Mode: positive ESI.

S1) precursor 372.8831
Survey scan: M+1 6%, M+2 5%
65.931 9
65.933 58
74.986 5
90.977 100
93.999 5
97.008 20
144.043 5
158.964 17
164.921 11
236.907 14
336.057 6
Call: Likely inorganic or metal-containing ion. Estimated probability 0.80. RT 0.1 min. Energy setting: 27.5.

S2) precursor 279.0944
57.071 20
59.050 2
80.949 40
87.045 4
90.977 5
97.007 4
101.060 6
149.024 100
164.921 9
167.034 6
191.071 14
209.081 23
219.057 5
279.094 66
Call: Ion formula probably C18H16OP+. Some main peaks are unassigned, so the spectrum may be mixed. The spectrum may be mixed. RT 0.1 min. Energy setting: 27.5.

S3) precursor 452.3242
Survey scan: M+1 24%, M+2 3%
57.071 11 C4H9+
89.060 72 C4H9O2+
97.007 16
107.071 13 C4H11O3+
133.086 21 C6H13O3+
145.123 58 C8H17O2+
155.070 64 C8H11O3+
163.133 100 C8H19O3+
173.081 12 C8H13O4+
217.107 30 C10H17O5+
239.149 13 C10H23O6+
255.159 19
261.133 12
317.196 26
Call: [M+NH4]+ of C22H42O8, probably Bis[2-(2-butoxyethoxy)ethyl] hexandioate, CCCCOCCOCCOC(=O)CCCCC(=O)OCCOCCOCCCC. Estimated probability 0.70. RT 0.0 min. Energy setting: 27.5.
Ranked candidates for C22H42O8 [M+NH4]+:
- Bis[2-(2-butoxyethoxy)ethyl] hexandioate, CCCCOCCOCCOC(=O)CCCCC(=O)OCCOCCOCCCC (0.70)
- something else (0.30)

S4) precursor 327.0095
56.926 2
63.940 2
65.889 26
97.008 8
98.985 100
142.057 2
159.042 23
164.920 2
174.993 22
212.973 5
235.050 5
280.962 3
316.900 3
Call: Ion formula probably C9H19Cl3O4P+. The spectrum may be mixed. RT 0.0 min. Energy setting: 27.5.

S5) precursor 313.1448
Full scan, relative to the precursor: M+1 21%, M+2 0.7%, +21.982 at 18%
59.050 2
90.977 4
91.055 100 C7H7+
97.006 3
97.009 2
149.024 32 C8H5O3+
159.021 7
164.921 2
166.917 2
191.070 6 C11H11O3+
209.081 5 C11H13O4+
215.084 5
219.079 3
275.141 4
Call: [M+H]+ of C19H20O4; probably Benzyl butyl phthalate, CCCCOC(=O)c1ccccc1C(=O)OCc1ccccc1 or a near isomer. Likely class: Benzene and substituted derivatives. Estimated probability 0.83. RT 0.0 min. Energy setting: 27.5.
Ranked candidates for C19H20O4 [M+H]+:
- Benzyl butyl phthalate, CCCCOC(=O)c1ccccc1C(=O)OCc1ccccc1 (0.83)
- something else (0.17)

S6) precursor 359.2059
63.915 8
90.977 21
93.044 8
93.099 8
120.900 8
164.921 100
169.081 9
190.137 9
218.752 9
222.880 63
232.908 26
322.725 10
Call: Ion formula probably C21H28NO4+. The selected precursor is its M+1 isotope peak. The spectrum may be mixed. RT 0.1 min. Energy setting: 27.5.

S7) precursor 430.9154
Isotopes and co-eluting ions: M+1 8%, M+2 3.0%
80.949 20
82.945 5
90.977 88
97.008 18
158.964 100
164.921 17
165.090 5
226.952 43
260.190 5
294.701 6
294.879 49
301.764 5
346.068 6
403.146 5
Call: Probably not a sample metabolite as such: salt cluster ion, C6H6O12Na7+. Estimated probability 0.84. RT 0.1 min. Energy setting: 27.5.

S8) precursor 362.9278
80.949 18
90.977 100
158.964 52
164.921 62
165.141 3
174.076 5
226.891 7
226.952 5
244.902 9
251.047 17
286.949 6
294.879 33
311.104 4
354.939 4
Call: Likely inorganic or metal-containing ion. Estimated probability 0.80. The spectrum may be mixed. RT 0.0 min. Energy setting: 27.5.

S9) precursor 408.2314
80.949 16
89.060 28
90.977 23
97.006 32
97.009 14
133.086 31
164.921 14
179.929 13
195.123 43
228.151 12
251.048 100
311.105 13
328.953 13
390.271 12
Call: Small ions: 133.086 C6H13O3+, 89.060 C4H9O2+. Often a marker: 133.086 (polyethylene glycol unit), 89.060 (polyethylene glycol unit); isomers are possible. No formula scored well. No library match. The spectrum may be mixed. RT 0.1 min. Energy setting: 27.5.

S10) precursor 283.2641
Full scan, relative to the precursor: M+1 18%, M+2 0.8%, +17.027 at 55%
69.071 26 C5H9+
81.071 27 C6H9+
83.086 45 C6H11+
89.060 32
95.086 66 C7H11+
97.008 22
97.102 20 C7H13+
107.086 16 C8H11+
109.102 43 C8H13+
114.962 27
135.117 26 C10H15+
164.921 40
171.024 32
283.263 100 precursor
Call: Ion C18H35O2+, likely [M+H]+ of C18H34O2; structure open. Estimated probability 0.86. RT 0.1 min. Energy setting: 27.5.

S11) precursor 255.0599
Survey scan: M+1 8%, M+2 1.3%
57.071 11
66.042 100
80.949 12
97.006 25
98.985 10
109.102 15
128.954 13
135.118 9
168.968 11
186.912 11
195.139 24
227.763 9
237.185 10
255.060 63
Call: No formula scored well. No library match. RT 0.1 min. Energy setting: 27.5.

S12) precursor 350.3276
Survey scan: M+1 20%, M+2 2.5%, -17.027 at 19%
57.071 19 C4H9+
71.086 18 C5H11+
89.060 86
90.977 78
97.007 47
97.009 18
114.107 17
133.086 20
151.097 100 C6H15O4+
164.921 41
287.721 16
Call: [M+NH4]+ of C19H40O4; a weak lead is 2-[2-(2-tridecoxyethoxy)ethoxy]ethanol, CCCCCCCCCCCCCOCCOCCOCCO or something close to it. Likely class: Organooxygen compounds. Estimated probability 0.66. RT 0.1 min. Energy setting: 27.5.
Ranked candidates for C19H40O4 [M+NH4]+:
- 2-[2-(2-tridecoxyethoxy)ethoxy]ethanol, CCCCCCCCCCCCCOCCOCCOCCO (0.66)
- 2-[2-(2-tridecan-2-yloxyethoxy)ethoxy]ethanol, CCCCCCCCCCCC(C)OCCOCCOCCO (0.04)
- something else (0.30)

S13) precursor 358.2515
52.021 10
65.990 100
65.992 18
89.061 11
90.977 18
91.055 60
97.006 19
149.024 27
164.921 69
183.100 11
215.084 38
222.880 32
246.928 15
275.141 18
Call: Small ions: 91.055 C7H7+, 89.061 C4H9O2+. Often a marker: 91.055 (benzyl or tropylium); isomers are possible. No formula scored well. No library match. The spectrum may be mixed. RT 0.1 min. Energy setting: 27.5.

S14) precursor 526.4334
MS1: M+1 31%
51.062 11
52.063 11
58.902 10
89.060 91
97.006 27
111.083 11
133.086 100
149.118 21 C7H17O3+
177.112 11
227.791 11
333.897 13
343.185 11
351.195 11
501.155 12
Call: Ion C27H60NO8+, likely [M+NH4]+ of C27H56O8; structure open. Likely class: Organooxygen compounds. This scan alone may not settle the call. Estimated probability 0.80. RT 0.1 min. Energy setting: 27.5.
Ranked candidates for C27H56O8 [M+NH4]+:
- CCCCCCCCCCCCCOCCOCCOCCOCCOCCOCCOCCO (0.32)
- CC(C)CCCCCCCCCCOCCOCCOCCOCCOCCOCCOCCO (0.05)
- something else (0.63)

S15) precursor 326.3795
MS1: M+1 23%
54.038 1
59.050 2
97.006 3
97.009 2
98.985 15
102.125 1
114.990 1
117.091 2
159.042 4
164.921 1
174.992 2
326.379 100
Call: Small ions: 117.091 C6H13O2+, 59.050 C3H7O+. No formula scored well. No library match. RT 0.0 min. Energy setting: 27.5.

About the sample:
Species: Homo sapiens
Acquired on: Thermo Q Exactive Orbitrap
Preparation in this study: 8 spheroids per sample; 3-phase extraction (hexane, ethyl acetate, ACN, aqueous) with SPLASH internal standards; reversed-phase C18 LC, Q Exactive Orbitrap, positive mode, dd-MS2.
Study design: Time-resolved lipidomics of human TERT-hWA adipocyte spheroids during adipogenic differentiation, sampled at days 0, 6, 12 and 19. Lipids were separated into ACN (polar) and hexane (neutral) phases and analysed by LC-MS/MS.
Strain: TERT-hWA
Extract: hexane phase
Material: Adipocyte spheroids
Treatment: adipogenic differentiation cocktail
Time: day 12
Method: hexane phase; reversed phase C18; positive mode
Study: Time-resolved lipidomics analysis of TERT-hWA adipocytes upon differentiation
